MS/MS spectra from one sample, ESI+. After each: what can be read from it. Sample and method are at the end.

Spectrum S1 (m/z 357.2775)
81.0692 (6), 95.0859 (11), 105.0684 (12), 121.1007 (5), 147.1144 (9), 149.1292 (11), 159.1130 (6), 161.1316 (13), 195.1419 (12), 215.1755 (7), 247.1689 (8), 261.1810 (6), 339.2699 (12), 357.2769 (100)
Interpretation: Composition C24H37O2+; not identified further. Eluted at 250 s.

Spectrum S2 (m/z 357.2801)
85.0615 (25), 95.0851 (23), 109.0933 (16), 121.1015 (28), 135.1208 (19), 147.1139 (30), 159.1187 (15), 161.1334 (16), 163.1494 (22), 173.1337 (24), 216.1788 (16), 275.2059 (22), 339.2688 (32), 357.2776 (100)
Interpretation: Best ion formula, uncertain: C24H37O2+. Eluted at 257 s.

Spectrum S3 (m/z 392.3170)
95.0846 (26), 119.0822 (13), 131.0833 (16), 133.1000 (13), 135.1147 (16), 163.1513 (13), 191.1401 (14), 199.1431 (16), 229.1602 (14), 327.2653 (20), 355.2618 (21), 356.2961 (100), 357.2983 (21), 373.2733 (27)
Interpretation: Best ion formula, uncertain: C24H42NO3+. A better scan would help confirm this. Eluted at 226 s.

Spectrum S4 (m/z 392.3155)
149.1331 (3), 159.1172 (4), 161.1339 (4), 215.1781 (5, C16H23+ (C8H19NO3 lost)), 321.2556 (4, C24H33+ (H9NO3 lost)), 327.2704 (4), 339.2682 (19, C24H35O+ (2 H2O + NH3 lost)), 340.2750 (6), 355.2632 (11), 356.2951 (100, C24H38NO+ (2 H2O lost)), 357.2974 (29), 358.3032 (5), 373.2718 (6), 374.3051 (9, C24H40NO2+ (H2O lost))
Interpretation: Tentatively CC(CCC(N)=O)C1CCC2C3CCC4CC(O)CCC4(C)C3CC(O)C12C or a related isomer (C24H41NO3, [M+H]+). Likely class: Steroids and steroid derivatives. (p = 0.51). Eluted at 223 s.
Ranked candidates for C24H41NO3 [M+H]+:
23% CC(CCC(N)=O)C1CCC2C3CCC4CC(O)CCC4(C)C3CC(O)C12C
8% CC(CCC(N)=O)C1CCC2C3C(O)CC4CC(O)CCC4(C)C3CCC12C
69% something else

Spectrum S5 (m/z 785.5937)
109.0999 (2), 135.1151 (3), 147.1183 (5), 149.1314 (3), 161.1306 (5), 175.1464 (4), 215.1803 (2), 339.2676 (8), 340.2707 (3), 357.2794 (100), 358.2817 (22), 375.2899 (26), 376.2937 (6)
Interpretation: Composition C48H81O8+; not identified further. A better scan would help confirm this. Eluted at 232 s.

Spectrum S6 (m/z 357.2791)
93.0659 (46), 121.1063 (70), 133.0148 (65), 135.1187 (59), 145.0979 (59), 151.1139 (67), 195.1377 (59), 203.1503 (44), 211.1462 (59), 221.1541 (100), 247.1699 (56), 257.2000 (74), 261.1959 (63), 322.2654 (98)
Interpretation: Best ion formula, uncertain: C24H37O2+. Eluted at 226 s.

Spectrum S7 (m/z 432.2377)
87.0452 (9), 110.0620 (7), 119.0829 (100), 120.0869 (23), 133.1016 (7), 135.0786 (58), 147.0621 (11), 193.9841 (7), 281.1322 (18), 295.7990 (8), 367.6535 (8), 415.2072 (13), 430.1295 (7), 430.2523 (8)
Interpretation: Best ion formula, uncertain: C24H34NO6+. A better scan would help confirm this. Much of the strong signal is not assigned to this ion. Eluted at 243 s.

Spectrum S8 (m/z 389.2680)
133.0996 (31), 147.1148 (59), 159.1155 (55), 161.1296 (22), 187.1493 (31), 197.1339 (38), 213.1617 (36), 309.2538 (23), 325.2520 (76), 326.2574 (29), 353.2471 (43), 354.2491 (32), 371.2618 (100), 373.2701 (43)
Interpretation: Composition C24H37O4+; not identified further. Eluted at 239 s.

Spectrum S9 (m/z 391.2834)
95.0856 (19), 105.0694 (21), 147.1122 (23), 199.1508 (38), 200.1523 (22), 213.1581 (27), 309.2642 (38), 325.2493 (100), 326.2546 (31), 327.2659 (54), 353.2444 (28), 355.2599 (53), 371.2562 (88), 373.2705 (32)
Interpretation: Composition C24H39O4+; not identified further. Eluted at 238 s.

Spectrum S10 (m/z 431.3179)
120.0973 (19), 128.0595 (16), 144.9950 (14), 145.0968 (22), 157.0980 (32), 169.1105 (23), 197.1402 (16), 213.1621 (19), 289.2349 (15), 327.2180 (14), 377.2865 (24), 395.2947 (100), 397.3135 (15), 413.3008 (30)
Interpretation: Composition C27H43O4+; not identified further. A better scan would help confirm this. Much of the strong signal is not assigned to this ion. Eluted at 239 s.

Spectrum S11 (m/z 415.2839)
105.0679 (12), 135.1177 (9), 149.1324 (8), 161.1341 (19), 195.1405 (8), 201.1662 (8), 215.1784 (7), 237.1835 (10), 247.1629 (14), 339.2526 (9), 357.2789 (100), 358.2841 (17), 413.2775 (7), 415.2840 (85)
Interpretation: By mass alone: 149.1324 C11H17+. Eluted at 232 s.

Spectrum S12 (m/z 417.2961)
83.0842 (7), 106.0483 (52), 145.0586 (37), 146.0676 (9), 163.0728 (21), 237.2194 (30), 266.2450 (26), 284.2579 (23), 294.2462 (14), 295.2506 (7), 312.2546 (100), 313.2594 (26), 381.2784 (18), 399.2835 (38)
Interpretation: Likely formula C21H40N2O6 ([M+H]+, ion C21H41N2O6+). Eluted at 272 s.

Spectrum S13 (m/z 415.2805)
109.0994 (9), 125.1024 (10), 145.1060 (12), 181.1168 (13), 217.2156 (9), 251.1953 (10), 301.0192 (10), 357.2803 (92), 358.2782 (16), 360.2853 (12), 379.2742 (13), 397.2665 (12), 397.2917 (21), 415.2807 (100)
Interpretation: Likely formula C24H40O4 ([M+Na]+, ion C24H40NaO4+). Eluted at 230 s.

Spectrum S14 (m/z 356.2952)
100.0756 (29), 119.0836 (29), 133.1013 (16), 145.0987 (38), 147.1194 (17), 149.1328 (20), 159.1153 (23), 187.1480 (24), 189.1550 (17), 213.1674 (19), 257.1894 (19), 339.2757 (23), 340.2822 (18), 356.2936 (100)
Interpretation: Best ion formula, uncertain: C24H38NO+. A better scan would help confirm this. Much of the strong signal is not assigned to this ion. Eluted at 224 s.

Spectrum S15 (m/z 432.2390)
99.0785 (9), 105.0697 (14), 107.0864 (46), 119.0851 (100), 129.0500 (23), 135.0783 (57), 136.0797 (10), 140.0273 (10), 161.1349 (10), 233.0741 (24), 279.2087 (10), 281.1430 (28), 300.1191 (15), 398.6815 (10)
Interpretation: Best ion formula, uncertain: C24H34NO6+. A better scan would help confirm this. Eluted at 242 s.

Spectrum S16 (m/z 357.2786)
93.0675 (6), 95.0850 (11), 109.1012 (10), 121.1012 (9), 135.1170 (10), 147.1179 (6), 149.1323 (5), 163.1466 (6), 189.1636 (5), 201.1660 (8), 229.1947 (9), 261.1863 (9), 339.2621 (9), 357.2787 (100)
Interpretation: Composition C24H37O2+; not identified further. Eluted at 228 s.

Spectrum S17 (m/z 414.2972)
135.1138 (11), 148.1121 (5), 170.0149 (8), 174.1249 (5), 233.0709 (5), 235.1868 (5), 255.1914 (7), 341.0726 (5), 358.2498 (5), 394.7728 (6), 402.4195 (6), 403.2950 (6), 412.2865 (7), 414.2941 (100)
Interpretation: By mass alone: 148.1121 C10H14N+. Eluted at 225 s.

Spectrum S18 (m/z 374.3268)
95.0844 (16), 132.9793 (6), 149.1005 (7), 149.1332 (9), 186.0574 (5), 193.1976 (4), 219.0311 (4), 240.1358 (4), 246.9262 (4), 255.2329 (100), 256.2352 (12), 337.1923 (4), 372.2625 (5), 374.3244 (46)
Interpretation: Best ion formula, uncertain: C21H44NO4+. A better scan would help confirm this. Eluted at 268 s.

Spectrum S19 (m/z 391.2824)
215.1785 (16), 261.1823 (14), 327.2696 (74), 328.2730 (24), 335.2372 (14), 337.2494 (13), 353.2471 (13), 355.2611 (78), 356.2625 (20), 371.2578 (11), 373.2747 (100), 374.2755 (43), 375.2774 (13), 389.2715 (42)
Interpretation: Composition C24H39O4+; not identified further. A better scan would help confirm this. Eluted at 221 s.

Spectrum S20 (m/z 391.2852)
105.0691 (19, C8H9+), 107.0833 (25), 109.1009 (29, C8H13+), 145.1001 (31, C11H13+), 147.1129 (20), 159.1206 (17), 201.1624 (30, C15H21+ (C9H18O4 lost)), 213.1679 (22), 215.1777 (18, C16H23+ (C8H16O4 lost)), 309.2597 (95), 327.2685 (23, C23H35O+ (CH2O2 + H2O lost)), 337.2524 (23, C24H33O+ (3 H2O lost)), 355.2622 (100, C24H35O2+ (2 H2O lost)), 373.2743 (43)
Interpretation: Likely formula C24H38O4 ([M+H]+, ion C24H39O4+). Likely class: Steroids and steroid derivatives. (p = 0.89). Eluted at 237 s.
Ranked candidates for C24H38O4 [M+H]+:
30% Apocholic acid, CC(CCC(=O)O)C1CCC2=C3CCC4CC(O)CCC4(C)C3CC(O)C21C
8% CC(CCC(=O)O)C1CCC2C3CCC4CCCCC4(C)C3C(=O)C(O)C12C
6% 3beta-Hydroxy-11-oxo-5beta-cholan-24-oic Acid, CC(CCC(=O)O)C1CCC2C3CCC4CC(O)CCC4(C)C3C(=O)CC12C
4% 3a,7k-chenodeoxy-cholic-acid, CC(CCC(=O)O)C1CCC2C3C(=O)CC4CC(O)CCC4(C)C3CCC12C
52% something else

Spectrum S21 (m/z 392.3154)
215.1782 (6, C16H23+ (C8H19NO3 lost)), 309.2593 (4), 321.2589 (6), 327.2679 (12, C23H35O+ (CH7NO2 lost)), 328.2693 (3), 337.2518 (6), 339.2669 (18, C24H35O+ (2 H2O + NH3 lost)), 340.2726 (4), 355.2627 (20), 356.2941 (100, C24H38NO+ (2 H2O lost)), 357.2962 (26), 373.2730 (16), 374.2818 (6), 374.3039 (9, C24H40NO2+ (H2O lost))
Interpretation: Tentatively CC(CCC(N)=O)C1CCC2C3CCC4CC(O)CCC4(C)C3CC(O)C12C or a related isomer (C24H41NO3, [M+H]+). Likely class: Steroids and steroid derivatives. (p = 0.51). Eluted at 225 s.
Ranked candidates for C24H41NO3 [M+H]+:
23% CC(CCC(N)=O)C1CCC2C3CCC4CC(O)CCC4(C)C3CC(O)C12C
8% CC(CCC(N)=O)C1CCC2C3C(O)CC4CC(O)CCC4(C)C3CCC12C
69% something else

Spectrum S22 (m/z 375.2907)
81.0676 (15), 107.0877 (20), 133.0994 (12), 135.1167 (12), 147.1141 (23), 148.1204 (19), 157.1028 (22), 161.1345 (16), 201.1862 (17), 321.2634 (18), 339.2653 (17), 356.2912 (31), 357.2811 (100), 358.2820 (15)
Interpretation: Best ion formula, uncertain: C24H39O3+. Eluted at 226 s.

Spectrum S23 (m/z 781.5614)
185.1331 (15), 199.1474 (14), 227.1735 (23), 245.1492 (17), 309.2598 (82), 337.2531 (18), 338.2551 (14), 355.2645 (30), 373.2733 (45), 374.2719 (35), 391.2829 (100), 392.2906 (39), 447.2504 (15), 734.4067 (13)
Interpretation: Composition C48H77O8+; not identified further. A better scan would help confirm this. Eluted at 236 s.

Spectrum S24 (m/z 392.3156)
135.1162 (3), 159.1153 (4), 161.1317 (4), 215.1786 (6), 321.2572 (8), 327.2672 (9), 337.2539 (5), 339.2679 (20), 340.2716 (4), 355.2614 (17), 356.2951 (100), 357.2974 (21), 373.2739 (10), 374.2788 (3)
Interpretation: Composition C24H42NO3+; not identified further. Eluted at 224 s.

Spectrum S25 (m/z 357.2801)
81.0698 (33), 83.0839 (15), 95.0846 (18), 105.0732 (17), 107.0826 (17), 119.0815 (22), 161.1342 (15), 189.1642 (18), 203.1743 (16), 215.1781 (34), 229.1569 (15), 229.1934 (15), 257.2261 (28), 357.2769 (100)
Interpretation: Best ion formula, uncertain: C24H37O2+. Eluted at 249 s.

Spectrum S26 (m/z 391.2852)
95.0856 (8, C7H11+), 133.0991 (24), 199.1505 (12), 215.1765 (16), 231.1761 (8), 259.1707 (13), 309.2559 (10, C23H33+ (CH6O4 lost)), 327.2685 (100, C23H35O+ (CH2O2 + H2O lost)), 328.2721 (9), 337.2561 (9), 355.2614 (50, C24H35O2+ (2 H2O lost)), 356.2682 (12, C24H36O2+•), 373.2730 (83, C24H37O3+ (H2O lost)), 374.2782 (12)
Interpretation: Composition C24H39O4+; not identified further. A better scan would help confirm this. (p = 0.94). Eluted at 219 s.

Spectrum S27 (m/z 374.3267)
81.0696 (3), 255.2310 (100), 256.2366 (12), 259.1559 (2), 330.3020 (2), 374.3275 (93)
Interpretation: Formula candidates: C21H44NO4+ (score 0.74, explains 52%). Eluted at 270 s.

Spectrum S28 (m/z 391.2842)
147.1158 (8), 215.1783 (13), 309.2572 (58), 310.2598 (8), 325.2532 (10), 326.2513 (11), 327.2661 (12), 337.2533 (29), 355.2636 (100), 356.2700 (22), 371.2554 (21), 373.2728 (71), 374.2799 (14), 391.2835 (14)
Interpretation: Tentatively 12-Ketolithocholic acid, CC(CCC(=O)O)C1CCC2C3CCC4CC(O)CCC4(C)C3CC(=O)C12C (C24H38O4, [M+H]+). Eluted at 238 s.

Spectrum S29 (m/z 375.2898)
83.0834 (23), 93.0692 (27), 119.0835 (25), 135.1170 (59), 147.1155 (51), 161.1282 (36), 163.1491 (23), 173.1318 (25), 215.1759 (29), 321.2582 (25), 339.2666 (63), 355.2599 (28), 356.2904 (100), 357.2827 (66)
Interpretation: Best ion formula, uncertain: C24H39O3+. A better scan would help confirm this. Eluted at 225 s.

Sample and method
Organism or sample type: Homo sapiens
Acquired on: maXis
Extract: methanol-water (1:1)
Material: feces
Method: reverse phase C18, ESI positive, maXis II
Clinical group: healthy
Project: twin study
